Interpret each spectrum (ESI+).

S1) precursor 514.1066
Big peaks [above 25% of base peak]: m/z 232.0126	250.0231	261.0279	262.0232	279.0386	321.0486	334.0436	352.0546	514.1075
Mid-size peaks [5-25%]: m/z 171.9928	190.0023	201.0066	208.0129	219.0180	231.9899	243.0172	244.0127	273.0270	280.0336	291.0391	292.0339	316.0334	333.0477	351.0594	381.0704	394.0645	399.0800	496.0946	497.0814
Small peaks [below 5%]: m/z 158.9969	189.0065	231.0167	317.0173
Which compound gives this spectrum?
Mass differences fit NH3 to 497.0814, C6H10O5 to 352.0546, C6H12O6 to 334.0436, C12H20O10 to 190.0023. Tentative formulas, best first: C14H28NO17S+ (96% of fragment height); C16H25N3O14P+ (100% of fragment height). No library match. Elutes at 111 s.

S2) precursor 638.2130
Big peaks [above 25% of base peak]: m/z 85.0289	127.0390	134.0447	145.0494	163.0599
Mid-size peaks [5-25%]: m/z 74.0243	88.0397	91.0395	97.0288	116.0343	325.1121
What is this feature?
Tentative composition C22H40NO20+. Confidence 0.58. Elutes at 111 s.
Peak formulas, by exact mass: 325.1121: C12H21O10+ | 163.0599: C6H11O5+ | 145.0494: C6H9O4+ | 127.0390: C6H7O3+ | 97.0288: C5H5O2+ | 91.0395: C3H7O3+ | 85.0289: C4H5O2+

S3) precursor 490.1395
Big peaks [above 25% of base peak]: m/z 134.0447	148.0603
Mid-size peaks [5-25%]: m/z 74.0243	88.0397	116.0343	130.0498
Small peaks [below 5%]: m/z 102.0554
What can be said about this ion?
Low-mass fragments fit 130.0498 C5H8NO3+, 116.0343 C4H6NO3+, 88.0397 C3H6NO2+, 74.0243 C2H4NO2+. Formula: undetermined. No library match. Elutes at 111 s.

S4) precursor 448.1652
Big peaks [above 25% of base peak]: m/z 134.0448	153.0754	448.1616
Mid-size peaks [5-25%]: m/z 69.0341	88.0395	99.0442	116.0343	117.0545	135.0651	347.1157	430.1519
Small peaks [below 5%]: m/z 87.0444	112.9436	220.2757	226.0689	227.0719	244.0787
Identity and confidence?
Low-mass fragments fit 117.0545 C5H9O3+, 116.0343 C4H6NO3+, 99.0442 C5H7O2+, 88.0395 C3H6NO2+, 69.0341 C4H5O+. Formula: undetermined. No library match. Elutes at 112 s.

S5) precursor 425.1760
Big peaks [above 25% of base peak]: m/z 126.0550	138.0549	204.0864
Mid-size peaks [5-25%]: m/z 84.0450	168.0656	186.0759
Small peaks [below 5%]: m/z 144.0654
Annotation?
[M+H]+ of C16H28N2O11; a weak lead is NAGOS-2, CC(=O)NC1C(O)OC(CO)C(OC2OC(CO)C(O)C(O)C2NC(C)=O)C1O or something close to it. Likely class: Organooxygen compounds. Confidence 0.53. Elutes at 113 s.
Structure candidates for C16H28N2O11 [M+H]+, most likely first: NAGOS-2, CC(=O)NC1C(O)OC(CO)C(OC2OC(CO)C(O)C(O)C2NC(C)=O)C1O 35% | GlcpNAc-(1->3)-GalpNAc, CC(=O)NC1C(OC2C(O)C(CO)OC(O)C2NC(C)=O)OC(CO)C(O)C1O 20% | CC(=O)NC1C(O)OC(COC2OC(CO)C(O)C(O)C2NC(C)=O)C(O)C1O 5% | alpha-GalpNAc-(1->3)-GalfNAc, CC(=O)NC1C(OC2C(NC(C)=O)C(O)OC2C(O)CO)OC(CO)C(O)C1O 4% | other 36%
Peak formulas, by exact mass: 204.0864: C8H14NO5+ | 186.0759: C8H12NO4+ | 168.0656: C8H10NO3+ | 144.0654: C6H10NO3+ | 138.0549: C7H8NO2+ | 126.0550: C6H8NO2+ | 84.0450: C4H6NO+

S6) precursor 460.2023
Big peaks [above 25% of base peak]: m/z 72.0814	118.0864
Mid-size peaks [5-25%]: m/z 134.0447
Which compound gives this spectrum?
The ion is C17H34NO13+. Likely class: Saccharolipids. A better scan would help confirm this. Confidence 0.96. Elutes at 114 s.

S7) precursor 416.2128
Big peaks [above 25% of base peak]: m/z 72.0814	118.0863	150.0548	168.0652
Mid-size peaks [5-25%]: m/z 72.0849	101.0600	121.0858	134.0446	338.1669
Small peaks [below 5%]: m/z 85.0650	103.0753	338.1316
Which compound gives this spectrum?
Low-mass fragments fit 121.0858 C5H13O3+, 118.0863 C5H12NO2+, 101.0600 C5H9O2+, 72.0814 C4H10N+. Formula: undetermined. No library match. Elutes at 114 s.

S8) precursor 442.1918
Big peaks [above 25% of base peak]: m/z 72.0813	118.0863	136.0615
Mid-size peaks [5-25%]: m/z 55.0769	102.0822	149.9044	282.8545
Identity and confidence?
Tentative composition C17H32NO12+. Confidence 0.84. Elutes at 115 s.
Structure candidates for C17H31NO12 [M+H]+, most likely first: CC(=O)NCCCOC1OC(CO)C(OC2OC(CO)C(O)C(O)C2O)C(O)C1O 8% | CC(=O)NCCCOC1OC(COC2OC(CO)C(O)C(O)C2O)C(O)C(O)C1O 7% | CC(C)C(N)C(=O)OCC1OC(O)C(O)C(O)C1OC1OC(CO)C(O)C(O)C1O 5% | CC(C)C(NC1(COC2OC(CO)C(O)C(O)C2O)OC(CO)C(O)C1O)C(=O)O (in silico) 3% | other 77%
Peak formulas, by exact mass: 136.0615: C4H10NO4+ | 118.0863: C5H12NO2+ | 72.0813: C4H10N+

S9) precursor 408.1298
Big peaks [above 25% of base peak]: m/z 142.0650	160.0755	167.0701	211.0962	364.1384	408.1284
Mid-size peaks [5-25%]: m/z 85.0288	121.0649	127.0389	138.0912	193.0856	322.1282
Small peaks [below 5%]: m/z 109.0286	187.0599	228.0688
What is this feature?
Likely formula C19H21NO9 ([M+H]+, ion C19H22NO9+). Confidence 0.80. Elutes at 115 s.
Structure candidates for C19H21NO9 [M+H]+, most likely first: O=C(O)CC(=O)OCC1OC(OCc2cnc3ccccc3c2)C(O)C(O)C1O (in silico) 6% | O=C(O)CC(=O)OCC1OC(OCc2ccc3cccnc3c2)C(O)C(O)C1O (in silico) 4% | other 90%
Peak formulas, by exact mass: 408.1284: C19H22NO9+ (precursor) | 364.1384: C18H22NO7+ | 322.1282: C16H20NO6+ | 211.0962: C11H15O4+ | 193.0856: C11H13O3+ | 187.0599: C8H11O5+ | 167.0701: C9H11O3+ | 160.0755: C10H10NO+ | 142.0650: C10H8N+ | 138.0912: C8H12NO+ | 127.0389: C6H7O3+ | 121.0649: C8H9O+ | 109.0286: C6H5O2+ | 85.0288: C4H5O2+

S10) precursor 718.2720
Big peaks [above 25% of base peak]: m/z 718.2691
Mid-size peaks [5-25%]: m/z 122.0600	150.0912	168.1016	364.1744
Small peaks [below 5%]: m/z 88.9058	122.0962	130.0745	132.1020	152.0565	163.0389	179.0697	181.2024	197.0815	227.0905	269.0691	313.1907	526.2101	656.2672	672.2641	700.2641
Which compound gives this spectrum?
Mass differences fit H2O to 700.2641. Tentative formulas, best first: C35H44NO15+ (84% of fragment height). The first would be C35H43NO15 as [M+H]+. Under C35H44NO15+: main product ions: 700.2641 C35H42NO14+, 672.2641 C34H42NO13+, 526.2101 C28H32NO9+, 364.1744 C19H26NO6+, 227.0905 C11H15O5+, 197.0815 C10H13O4+, 179.0697 C10H11O3+, 168.1016 C9H14NO2+, 163.0389 C9H7O3+, 152.0565 C4H10NO5+, 150.0912 C9H12NO+, 132.1020 C6H14NO2+, 122.0962 C8H12N+, 122.0600 C7H8NO+. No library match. Elutes at 116 s.

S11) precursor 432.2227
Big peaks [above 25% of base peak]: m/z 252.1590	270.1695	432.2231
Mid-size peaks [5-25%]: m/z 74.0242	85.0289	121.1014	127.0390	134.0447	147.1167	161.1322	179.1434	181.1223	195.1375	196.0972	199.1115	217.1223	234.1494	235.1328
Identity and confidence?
Tentative composition C20H34NO9+. Confidence 0.89. Elutes at 117 s.
Peak formulas, by exact mass: 432.2231: C20H34NO9+ (precursor) | 270.1695: C14H24NO4+ | 252.1590: C14H22NO3+ | 235.1328: C14H19O3+ | 234.1494: C14H20NO2+ | 217.1223: C14H17O2+ | 199.1115: C14H15O+ | 196.0972: C10H14NO3+ | 195.1375: C12H19O2+ | 181.1223: C11H17O2+ | 179.1434: C12H19O+ | 161.1322: C12H17+ | 147.1167: C11H15+ | 134.0447: C4H8NO4+ | 127.0390: C6H7O3+ | 121.1014: C9H13+ | 85.0289: C4H5O2+ | 74.0242: C2H4NO2+

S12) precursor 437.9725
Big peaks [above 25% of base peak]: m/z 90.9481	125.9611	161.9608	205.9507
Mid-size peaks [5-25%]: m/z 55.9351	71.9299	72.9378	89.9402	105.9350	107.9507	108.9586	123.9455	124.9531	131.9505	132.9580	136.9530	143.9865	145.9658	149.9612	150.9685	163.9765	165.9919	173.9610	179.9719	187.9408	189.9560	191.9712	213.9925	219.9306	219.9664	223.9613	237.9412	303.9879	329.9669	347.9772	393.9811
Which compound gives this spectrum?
Reads as inorganic or metal-containing ion. Confidence 0.80. Elutes at 137 s.

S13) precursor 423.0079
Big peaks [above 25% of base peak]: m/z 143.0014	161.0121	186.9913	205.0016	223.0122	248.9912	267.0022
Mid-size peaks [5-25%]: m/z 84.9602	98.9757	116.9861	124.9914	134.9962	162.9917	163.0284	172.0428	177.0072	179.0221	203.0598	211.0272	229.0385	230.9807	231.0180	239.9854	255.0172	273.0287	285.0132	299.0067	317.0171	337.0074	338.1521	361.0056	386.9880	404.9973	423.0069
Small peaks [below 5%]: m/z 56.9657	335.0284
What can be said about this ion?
Reads as metal adduct ion. Confidence 0.62. Elutes at 138 s.

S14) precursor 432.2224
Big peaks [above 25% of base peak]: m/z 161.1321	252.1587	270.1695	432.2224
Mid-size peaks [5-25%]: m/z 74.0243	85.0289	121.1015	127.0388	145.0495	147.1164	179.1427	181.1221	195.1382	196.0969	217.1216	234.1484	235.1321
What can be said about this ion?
Tentative composition C20H34NO9+. Confidence 0.89. Elutes at 197 s.
Peak formulas, by exact mass: 432.2224: C20H34NO9+ (precursor) | 270.1695: C14H24NO4+ | 252.1587: C14H22NO3+ | 235.1321: C14H19O3+ | 234.1484: C14H20NO2+ | 217.1216: C14H17O2+ | 196.0969: C10H14NO3+ | 195.1382: C12H19O2+ | 181.1221: C11H17O2+ | 179.1427: C12H19O+ | 161.1321: C12H17+ | 147.1164: C11H15+ | 145.0495: C6H9O4+ | 127.0388: C6H7O3+ | 121.1015: C9H13+ | 85.0289: C4H5O2+ | 74.0243: C2H4NO2+

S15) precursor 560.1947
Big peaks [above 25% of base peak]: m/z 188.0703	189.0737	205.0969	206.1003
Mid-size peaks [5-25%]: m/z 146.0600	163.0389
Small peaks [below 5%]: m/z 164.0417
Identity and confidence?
Formula: undetermined. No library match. Elutes at 199 s.

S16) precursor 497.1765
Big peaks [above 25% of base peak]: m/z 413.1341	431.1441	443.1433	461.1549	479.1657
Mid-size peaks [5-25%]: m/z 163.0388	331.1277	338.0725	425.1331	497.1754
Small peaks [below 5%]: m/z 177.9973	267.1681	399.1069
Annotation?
Mass differences fit H2O to 479.1657, 2 H2O to 461.1549. Tentative formulas, best first: C22H29N2O11+ (83% of fragment height). The first would be C22H28N2O11 as [M+H]+. Under C22H29N2O11+: fragments: 479.1657 C22H27N2O10+, 461.1549 C22H25N2O9+, 431.1441 C21H23N2O8+, 425.1331 C22H21N2O7+, 413.1341 C21H21N2O7+, 399.1069 C21H19O8+, 338.0725 C11H16NO11+, 331.1277 C17H19N2O5+, 163.0388 C9H7O3+. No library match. Elutes at 206 s.

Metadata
Sample origin: Senecio
MS platform: Orbitrap Fusion
Material: leaf
Setting: botanical garden, adult live plants
Study: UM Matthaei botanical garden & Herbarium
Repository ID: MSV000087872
